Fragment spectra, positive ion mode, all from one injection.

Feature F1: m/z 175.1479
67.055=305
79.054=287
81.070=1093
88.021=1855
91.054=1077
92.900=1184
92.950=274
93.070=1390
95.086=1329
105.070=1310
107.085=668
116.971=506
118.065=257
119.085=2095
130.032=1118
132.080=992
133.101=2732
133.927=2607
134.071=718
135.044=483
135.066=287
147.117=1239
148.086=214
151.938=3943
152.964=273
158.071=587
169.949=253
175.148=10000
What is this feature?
Composition C13H19+; not identified further. RT = 7.3 min

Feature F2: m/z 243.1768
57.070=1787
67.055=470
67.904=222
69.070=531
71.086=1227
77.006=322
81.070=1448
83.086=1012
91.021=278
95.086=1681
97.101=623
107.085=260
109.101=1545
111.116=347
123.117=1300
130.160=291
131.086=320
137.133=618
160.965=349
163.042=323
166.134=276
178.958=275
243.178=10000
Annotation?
Fragments with one fitting formula: 137.133 C10H17+, 123.117 C9H15+, 111.116 C8H15+, 109.101 C8H13+, 97.101 C7H13+, 95.086 C7H11+, 83.086 C6H11+, 81.070 C6H9+, 71.086 C5H11+, 69.070 C5H9+, 67.055 C5H7+, 57.070 C4H9+. RT = 5.4 min

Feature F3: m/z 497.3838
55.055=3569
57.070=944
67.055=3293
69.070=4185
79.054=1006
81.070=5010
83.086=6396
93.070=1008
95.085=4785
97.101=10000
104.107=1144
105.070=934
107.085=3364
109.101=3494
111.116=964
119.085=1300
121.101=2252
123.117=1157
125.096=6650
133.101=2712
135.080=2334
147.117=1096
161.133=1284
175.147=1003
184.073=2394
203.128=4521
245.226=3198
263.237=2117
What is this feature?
Best ion formula, uncertain: C29H53O6+. RT = 8.5 min.
Annotated peaks: 263.237 C18H31O+; 245.226 C18H29+; 203.128 C10H19O4+; 184.073 C9H12O4+•; 175.147 C13H19+; 161.133 C12H17+; 147.117 C11H15+; 135.080 C9H11O+; 133.101 C10H13+; 125.096 C8H13O+; 123.117 C9H15+; 121.101 C9H13+; 119.085 C9H11+; 111.116 C8H15+; 109.101 C8H13+; 107.085 C8H11+; 105.070 C8H9+; 97.101 C7H13+; 95.085 C7H11+; 93.070 C7H9+; 83.086 C6H11+; 81.070 C6H9+; 79.054 C6H7+; 69.070 C5H9+; 67.055 C5H7+; 57.070 C4H9+; 55.055 C4H7+

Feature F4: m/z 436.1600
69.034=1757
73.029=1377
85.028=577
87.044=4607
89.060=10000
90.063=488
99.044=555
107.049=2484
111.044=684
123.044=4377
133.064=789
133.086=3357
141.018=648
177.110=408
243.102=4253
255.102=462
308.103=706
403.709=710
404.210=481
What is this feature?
C21H26NO9+; most likely C21H22O9 as [M+NH4]+. No structure assigned. This scan alone may not settle the call. (p = 0.84). RT = 3.3 min.
Possible structures for C21H22O9 [M+NH4]+ (probability): 22% Equol 7-O-glucuronide, O=C(O)C1OC(Oc2ccc3c(c2)OCC(c2ccc(O)cc2)C3)C(O)C(O)C1O; 7% Equol 4'-O-glucuronide, O=C(O)C1OC(Oc2ccc(C3COc4cc(O)ccc4C3)cc2)C(O)C(O)C1O; 71% something else
Annotated peaks: 255.102 C16H15O3+; 243.102 C15H15O3+; 141.018 C6H5O4+; 133.086 C6H13O3+; 133.064 C9H9O+; 123.044 C7H7O2+; 111.044 C6H7O2+; 107.049 C7H7O+; 99.044 C5H7O2+; 89.060 C4H9O2+; 87.044 C4H7O2+; 85.028 C4H5O2+; 73.029 C3H5O2+; 69.034 C4H5O+

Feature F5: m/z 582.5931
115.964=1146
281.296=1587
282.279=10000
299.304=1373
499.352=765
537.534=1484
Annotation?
Tentatively N-[2-(hexadecanoylamino)ethyl]octadecanamide, CCCCCCCCCCCCCCCCCC(=O)NCCNC(=O)CCCCCCCCCCCCCCC or a related isomer (C36H72N2O2, [M+NH4]+). (p = 0.64). RT = 11.3 min.
Possible structures for C36H72N2O2 [M+NH4]+ (probability): 64% N-[2-(hexadecanoylamino)ethyl]octadecanamide, CCCCCCCCCCCCCCCCCC(=O)NCCNC(=O)CCCCCCCCCCCCCCC; 36% something else
Annotated peaks: 537.534 C34H69N2O2+ (loss of C2H7N); 282.279 C18H36NO+; 281.296 C18H37N2+

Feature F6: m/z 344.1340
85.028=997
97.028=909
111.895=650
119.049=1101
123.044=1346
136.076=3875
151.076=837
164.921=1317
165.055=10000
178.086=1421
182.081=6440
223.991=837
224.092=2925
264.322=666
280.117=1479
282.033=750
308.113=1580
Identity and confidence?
Tentatively O=C(O)C(Cc1ccc(O)cc1)NC1OC(CO)C(O)C(O)C1O or a related isomer (C15H21NO8, [M+H]+). Likely class: Carboxylic acids and derivatives. (p = 0.50). RT = 0.4 min.
Possible structures for C15H21NO8 [M+H]+ (probability): 38% O=C(O)C(Cc1ccc(O)cc1)NC1OC(CO)C(O)C(O)C1O; 5% O=C(O)C(Cc1ccc(O)cc1)NC1(CO)OC(CO)C(O)C1O; 4% N-Fructosyl tyrosine, O=C(O)C(Cc1ccc(O)cc1)NCC1(O)OC(CO)C(O)C1O; 4% NC(Cc1ccc(O)cc1)C(=O)OCC1OC(O)C(O)C(O)C1O; 49% something else
Annotated peaks: 308.113 C15H18NO6+ (loss of 2 H2O); 280.117 C14H18NO5+ (loss of CH2O2 + H2O); 224.092 C11H14NO4+; 182.081 C9H12NO3+; 178.086 C10H12NO2+; 165.055 C9H9O3+; 151.076 C9H11O2+; 136.076 C8H10NO+; 123.044 C7H7O2+; 119.049 C8H7O+; 97.028 C5H5O2+; 85.028 C4H5O2+

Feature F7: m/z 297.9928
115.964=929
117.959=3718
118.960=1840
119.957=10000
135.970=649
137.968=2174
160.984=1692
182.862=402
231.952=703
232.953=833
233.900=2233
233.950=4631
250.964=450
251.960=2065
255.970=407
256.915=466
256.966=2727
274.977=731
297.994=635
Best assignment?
Likely inorganic or metal-containing ion. (p = 0.80). RT = 9.8 min

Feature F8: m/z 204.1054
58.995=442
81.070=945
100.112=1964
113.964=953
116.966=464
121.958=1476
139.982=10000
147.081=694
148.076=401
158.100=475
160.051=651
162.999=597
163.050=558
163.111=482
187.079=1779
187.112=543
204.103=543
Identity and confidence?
C9H18NO2S+; most likely C9H17NO2S as [M+H]+. No structure assigned. Some main peaks are unassigned, so the spectrum may be mixed. RT = 2.9 min

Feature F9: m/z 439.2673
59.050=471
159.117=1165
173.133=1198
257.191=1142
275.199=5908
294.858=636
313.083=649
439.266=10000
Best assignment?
Formula candidates: C24H39O7+ (score 0.28, explains 80%). Fragments with one fitting formula: 173.133 C13H17+, 159.117 C12H15+, 59.050 C3H7O+. RT = 5.5 min

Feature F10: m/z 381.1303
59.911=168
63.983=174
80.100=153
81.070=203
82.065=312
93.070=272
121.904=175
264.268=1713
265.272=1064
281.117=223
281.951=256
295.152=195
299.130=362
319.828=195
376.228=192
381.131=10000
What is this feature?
Composition C20H22NaO6+; not identified further. Another ion of the same compound would help confirm this. RT = 5.9 min

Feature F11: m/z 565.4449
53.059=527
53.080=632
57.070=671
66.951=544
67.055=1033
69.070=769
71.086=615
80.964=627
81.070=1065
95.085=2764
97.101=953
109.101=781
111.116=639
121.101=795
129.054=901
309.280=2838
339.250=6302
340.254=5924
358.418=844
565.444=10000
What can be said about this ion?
Fragments with one fitting formula: 121.101 C9H13+, 109.101 C8H13+, 97.101 C7H13+, 95.085 C7H11+, 81.070 C6H9+, 71.086 C5H11+, 69.070 C5H9+, 67.055 C5H7+, 57.070 C4H9+. RT = 8.4 min

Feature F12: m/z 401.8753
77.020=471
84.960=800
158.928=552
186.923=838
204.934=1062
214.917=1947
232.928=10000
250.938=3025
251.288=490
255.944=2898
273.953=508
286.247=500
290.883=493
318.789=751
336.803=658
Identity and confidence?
Likely inorganic or metal-containing ion. (p = 0.80). RT = 12.0 min

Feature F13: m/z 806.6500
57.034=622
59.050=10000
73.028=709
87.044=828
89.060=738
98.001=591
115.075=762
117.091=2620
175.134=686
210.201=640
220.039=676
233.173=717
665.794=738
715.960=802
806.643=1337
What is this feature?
Fragments with one fitting formula: 117.091 C6H13O2+, 115.075 C6H11O2+, 89.060 C4H9O2+, 87.044 C4H7O2+, 73.028 C3H5O2+, 59.050 C3H7O+, 57.034 C3H5O+. RT = 11.7 min

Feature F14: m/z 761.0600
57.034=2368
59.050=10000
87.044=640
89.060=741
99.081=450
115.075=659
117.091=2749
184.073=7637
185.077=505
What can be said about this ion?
Fragments with one fitting formula: 117.091 C6H13O2+, 115.075 C6H11O2+, 89.060 C4H9O2+, 87.044 C4H7O2+, 59.050 C3H7O+, 57.034 C3H5O+. RT = 8.7 min

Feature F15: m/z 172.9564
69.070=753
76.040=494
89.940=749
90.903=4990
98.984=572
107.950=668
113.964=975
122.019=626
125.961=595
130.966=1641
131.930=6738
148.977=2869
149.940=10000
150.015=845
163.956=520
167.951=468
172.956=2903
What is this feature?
Likely inorganic or metal-containing ion. (p = 0.80). RT = 0.5 min

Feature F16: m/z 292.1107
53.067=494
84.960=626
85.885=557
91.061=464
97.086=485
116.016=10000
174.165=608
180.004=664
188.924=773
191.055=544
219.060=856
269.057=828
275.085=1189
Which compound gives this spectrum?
Formula candidates: C14H18N3O2S+ (score 0.23, explains 33%). Mass differences fit NH3 to 275.085. RT = 1.1 min

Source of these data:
Organism: Mus musculus
Instrument: Q Exactive
Study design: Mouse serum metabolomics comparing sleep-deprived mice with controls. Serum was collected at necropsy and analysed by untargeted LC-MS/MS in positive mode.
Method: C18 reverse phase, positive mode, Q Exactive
Material: serum
Extract: methanol-water (4:1)
Strain: C57BL/6N
Health: healthy
Treatment: control (no sleep deprivation)
Project: ONR Primary - plasma
Keywords: sleep, GNPS, plasma, metabolomics
